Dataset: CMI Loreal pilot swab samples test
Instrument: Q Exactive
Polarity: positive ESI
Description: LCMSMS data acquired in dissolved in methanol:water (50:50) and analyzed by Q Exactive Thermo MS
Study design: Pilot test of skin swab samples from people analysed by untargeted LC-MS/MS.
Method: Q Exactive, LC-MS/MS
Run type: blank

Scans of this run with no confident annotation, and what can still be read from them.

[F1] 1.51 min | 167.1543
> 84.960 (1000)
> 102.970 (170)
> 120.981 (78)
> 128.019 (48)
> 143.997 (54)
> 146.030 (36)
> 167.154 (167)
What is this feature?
Best ion formula, uncertain: C10H19N2+. The call may need more than this one scan. Some main peaks are unassigned, so the spectrum may be mixed.

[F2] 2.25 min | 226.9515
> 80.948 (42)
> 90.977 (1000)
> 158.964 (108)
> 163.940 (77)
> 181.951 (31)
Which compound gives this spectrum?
Likely inorganic or metal-containing ion.

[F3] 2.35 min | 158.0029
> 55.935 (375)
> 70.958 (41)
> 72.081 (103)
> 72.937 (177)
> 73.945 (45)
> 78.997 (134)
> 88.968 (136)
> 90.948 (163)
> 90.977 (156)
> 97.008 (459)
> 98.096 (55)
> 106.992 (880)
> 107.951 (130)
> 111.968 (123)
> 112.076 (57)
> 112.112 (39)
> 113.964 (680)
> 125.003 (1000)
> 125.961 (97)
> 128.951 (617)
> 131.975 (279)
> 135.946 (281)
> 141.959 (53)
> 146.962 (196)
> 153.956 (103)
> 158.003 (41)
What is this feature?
Probably not a sample metabolite as such: iron adduct ion, FeC5H10O2+. A better scan would help confirm this.

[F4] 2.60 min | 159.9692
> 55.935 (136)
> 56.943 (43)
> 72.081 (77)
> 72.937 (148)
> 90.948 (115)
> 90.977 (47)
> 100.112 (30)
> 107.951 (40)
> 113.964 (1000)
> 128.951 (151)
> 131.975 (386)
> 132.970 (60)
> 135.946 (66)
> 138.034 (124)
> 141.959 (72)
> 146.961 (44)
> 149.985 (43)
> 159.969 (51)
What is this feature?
Likely inorganic or metal-containing ion.

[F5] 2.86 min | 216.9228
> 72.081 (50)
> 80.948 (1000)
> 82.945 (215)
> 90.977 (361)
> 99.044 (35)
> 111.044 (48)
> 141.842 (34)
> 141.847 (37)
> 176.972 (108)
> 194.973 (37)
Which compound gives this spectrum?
Probably not a sample metabolite as such: salt cluster ion, C2O2ClF3Na3+.

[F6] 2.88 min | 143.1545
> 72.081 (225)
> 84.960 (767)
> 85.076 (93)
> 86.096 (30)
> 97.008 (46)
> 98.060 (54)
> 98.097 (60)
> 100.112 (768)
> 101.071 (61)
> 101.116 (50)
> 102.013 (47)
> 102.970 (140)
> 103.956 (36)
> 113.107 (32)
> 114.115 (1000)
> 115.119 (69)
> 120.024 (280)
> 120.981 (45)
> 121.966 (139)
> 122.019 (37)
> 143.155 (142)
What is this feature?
Likely formula C8H18N2 ([M+H]+, ion C8H19N2+).
Fragment ions: 72.081 C4H10N+ loss of C4H9N; 85.076 C4H9N2+ loss of C4H10; 98.097 C6H12N+ loss of C2H7N; 100.112 C6H14N+ loss of C2H5N; 143.155 C8H19N2+ precursor

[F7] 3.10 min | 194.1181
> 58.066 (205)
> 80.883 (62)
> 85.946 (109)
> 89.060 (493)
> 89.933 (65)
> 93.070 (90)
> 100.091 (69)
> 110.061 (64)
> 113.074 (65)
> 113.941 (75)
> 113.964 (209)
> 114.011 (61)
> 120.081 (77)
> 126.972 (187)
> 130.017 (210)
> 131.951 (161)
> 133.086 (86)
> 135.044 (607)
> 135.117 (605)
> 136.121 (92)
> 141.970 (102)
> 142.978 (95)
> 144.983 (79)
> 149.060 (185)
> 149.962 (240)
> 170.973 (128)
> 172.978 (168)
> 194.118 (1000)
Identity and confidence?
Best ion formula, uncertain: C11H16NO2+. The call may need more than this one scan.
Candidates, with the chance of each: (3-carboxyphenyl)methyl-trimethylazanium, C[N+](C)(C)Cc1cccc(C(=O)O)c1 as [M]+ (0.14); (4-carboxyphenyl)methyl-trimethylazanium, C[N+](C)(C)Cc1ccc(C(=O)O)cc1 as [M]+ (0.11); 1,3-Benzodioxolylbutanamine, CCC(N)Cc1ccc2c(c1)OCO2 as [M+H]+ (0.07); something else (0.68)
Fragment ions: 58.066 C3H8N+; 93.070 C7H9+; 110.061 C6H8NO+ loss of C5H8O; 120.081 C8H10N+ loss of C3H6O2; 135.044 C8H7O2+ loss of C3H9N; 135.117 C10H15+ loss of CHNO2; 149.060 C9H9O2+ loss of C2H7N; 194.118 C11H16NO2+ precursor

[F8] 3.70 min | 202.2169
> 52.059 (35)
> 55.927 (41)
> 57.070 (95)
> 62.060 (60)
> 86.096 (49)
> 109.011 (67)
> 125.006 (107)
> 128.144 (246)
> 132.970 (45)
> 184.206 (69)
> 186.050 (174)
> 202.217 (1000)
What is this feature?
Likely formula C12H27NO ([M+H]+, ion C12H28NO+).
Fragment ions: 57.070 C4H9+; 62.060 C2H8NO+; 86.096 C5H12N+; 128.144 C8H18N+ loss of C4H10O; 184.206 C12H26N+ loss of H2O; 202.217 C12H28NO+ precursor

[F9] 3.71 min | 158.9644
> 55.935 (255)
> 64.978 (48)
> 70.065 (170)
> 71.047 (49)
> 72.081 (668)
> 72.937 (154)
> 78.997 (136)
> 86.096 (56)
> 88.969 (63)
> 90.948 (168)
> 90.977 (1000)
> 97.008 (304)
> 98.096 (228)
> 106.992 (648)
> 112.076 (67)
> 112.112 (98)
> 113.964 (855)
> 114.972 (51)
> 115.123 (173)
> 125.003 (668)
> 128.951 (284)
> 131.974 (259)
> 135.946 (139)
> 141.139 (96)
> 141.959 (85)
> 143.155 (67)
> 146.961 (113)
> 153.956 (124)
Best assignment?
Neutral losses: HPO3 to 78.997.

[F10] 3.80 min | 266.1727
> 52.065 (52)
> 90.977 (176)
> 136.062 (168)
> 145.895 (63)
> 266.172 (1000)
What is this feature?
The ion is C13H25NNaO3+. Another ion of the same compound would help confirm this.

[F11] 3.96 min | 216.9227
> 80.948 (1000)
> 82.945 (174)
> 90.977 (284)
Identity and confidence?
Probably not a sample metabolite as such: salt cluster ion, C2O2ClF3Na3+.

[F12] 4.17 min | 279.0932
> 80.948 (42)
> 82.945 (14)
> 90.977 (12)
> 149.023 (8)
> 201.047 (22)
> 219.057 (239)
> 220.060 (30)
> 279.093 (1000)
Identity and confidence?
Best ion formula, uncertain: C18H16OP+.

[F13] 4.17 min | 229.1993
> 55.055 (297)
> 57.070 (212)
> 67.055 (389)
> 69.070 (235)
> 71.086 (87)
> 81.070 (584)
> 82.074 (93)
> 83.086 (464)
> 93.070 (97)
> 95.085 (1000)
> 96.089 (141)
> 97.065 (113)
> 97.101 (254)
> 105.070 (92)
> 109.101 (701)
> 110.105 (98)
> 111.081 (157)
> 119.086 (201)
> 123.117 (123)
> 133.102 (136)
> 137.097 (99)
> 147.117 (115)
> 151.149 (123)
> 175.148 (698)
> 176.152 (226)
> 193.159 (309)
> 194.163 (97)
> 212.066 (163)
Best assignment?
The ion is C13H26NO2+. What was isolated is the M+1 isotope of that ion.

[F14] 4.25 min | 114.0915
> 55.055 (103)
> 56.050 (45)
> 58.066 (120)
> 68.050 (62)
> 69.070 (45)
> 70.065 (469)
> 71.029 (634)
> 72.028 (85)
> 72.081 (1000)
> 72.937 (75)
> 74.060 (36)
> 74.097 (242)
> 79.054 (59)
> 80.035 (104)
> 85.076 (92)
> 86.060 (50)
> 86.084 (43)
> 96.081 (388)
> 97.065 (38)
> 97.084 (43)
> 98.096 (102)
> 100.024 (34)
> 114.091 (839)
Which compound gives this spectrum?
Likely formula C6H11NO ([M+H]+, ion C6H12NO+).
Candidates for C6H11NO [M+H]+, with the chance of each: 3-iminohexan-2-one, CCCC(=N)C(C)=O (0.04); 2-Acetylpyrrolidine, CC(=O)C1CCCN1 (0.04); 5-iminohexan-2-one, CC(=N)CCC(C)=O (0.03); something else (0.89)
Fragment ions: 55.055 C4H7+ loss of C2H5NO; 56.050 C3H6N+ loss of C3H6O; 58.066 C3H8N+ loss of C3H4O; 68.050 C4H6N+ loss of C2H6O; 69.070 C5H9+ loss of CH3NO; 70.065 C4H8N+ loss of C2H4O; 72.081 C4H10N+ loss of C2H2O; 79.054 C6H7+ loss of H2O + NH3; 86.060 C4H8NO+ loss of C2H4; 96.081 C6H10N+ loss of H2O; 114.091 C6H12NO+ precursor

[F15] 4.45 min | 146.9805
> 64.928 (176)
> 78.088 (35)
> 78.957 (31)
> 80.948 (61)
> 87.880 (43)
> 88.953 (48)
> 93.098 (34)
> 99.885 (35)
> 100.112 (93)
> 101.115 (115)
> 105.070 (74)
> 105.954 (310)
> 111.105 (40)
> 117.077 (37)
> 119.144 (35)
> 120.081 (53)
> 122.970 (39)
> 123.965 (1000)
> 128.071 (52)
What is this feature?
Likely inorganic or metal-containing ion.

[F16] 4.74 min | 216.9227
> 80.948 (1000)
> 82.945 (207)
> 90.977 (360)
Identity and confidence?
Probably not a sample metabolite as such: salt cluster ion, C2O2ClF3Na3+.

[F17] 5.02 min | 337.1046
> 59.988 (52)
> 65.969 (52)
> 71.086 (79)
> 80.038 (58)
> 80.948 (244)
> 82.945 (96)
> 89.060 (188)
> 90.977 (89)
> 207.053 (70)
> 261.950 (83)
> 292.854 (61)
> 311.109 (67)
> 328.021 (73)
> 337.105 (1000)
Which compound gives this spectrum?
The ion is C18H18NaO5+. Another ion of the same compound would help confirm this.

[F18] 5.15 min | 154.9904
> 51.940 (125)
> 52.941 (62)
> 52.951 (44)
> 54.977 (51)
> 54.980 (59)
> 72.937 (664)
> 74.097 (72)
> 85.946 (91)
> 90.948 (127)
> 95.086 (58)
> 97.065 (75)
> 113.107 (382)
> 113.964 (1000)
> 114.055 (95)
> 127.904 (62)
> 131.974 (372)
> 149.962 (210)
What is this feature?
Likely inorganic or metal-containing ion.

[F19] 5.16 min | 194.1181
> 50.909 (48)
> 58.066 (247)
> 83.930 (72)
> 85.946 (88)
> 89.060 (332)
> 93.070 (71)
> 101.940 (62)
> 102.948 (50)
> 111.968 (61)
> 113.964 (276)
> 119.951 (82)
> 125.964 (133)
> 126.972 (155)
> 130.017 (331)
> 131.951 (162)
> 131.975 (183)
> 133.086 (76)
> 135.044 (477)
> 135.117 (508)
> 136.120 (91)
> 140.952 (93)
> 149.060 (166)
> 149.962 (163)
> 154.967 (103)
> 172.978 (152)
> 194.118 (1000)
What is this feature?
Best ion formula, uncertain: C11H16NO2+. The call may need more than this one scan.
